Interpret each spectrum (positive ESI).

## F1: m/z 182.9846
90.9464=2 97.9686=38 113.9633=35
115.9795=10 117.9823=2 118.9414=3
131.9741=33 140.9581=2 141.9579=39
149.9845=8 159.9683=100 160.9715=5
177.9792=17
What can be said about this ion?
Likely inorganic or metal-containing ion. Estimated probability 0.80. Observed at 10.7 min.

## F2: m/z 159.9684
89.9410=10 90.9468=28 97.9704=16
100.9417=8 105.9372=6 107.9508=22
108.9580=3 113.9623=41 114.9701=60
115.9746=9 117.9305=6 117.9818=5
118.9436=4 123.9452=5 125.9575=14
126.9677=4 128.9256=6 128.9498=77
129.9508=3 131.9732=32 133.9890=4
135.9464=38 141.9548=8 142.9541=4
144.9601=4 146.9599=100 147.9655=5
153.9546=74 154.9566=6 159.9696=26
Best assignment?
Likely inorganic or metal-containing ion. Estimated probability 0.80. Observed at 10.7 min.

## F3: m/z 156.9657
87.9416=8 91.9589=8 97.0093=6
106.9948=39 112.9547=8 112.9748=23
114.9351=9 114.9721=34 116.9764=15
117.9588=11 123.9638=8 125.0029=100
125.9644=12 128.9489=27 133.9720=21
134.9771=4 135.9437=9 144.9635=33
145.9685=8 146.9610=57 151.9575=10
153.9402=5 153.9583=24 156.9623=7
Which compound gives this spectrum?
Likely inorganic or metal-containing ion. Estimated probability 0.80. Observed at 10.7 min.

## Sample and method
Organism or sample type: Homo sapiens
MS platform: maXis
Sample: method: maXis QTOF LC-MS; treatment: diet with fewer than 10 types of plants
Study: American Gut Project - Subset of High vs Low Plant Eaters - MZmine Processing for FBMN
Keywords: Metabolomics, Feature Based Molecular Networking
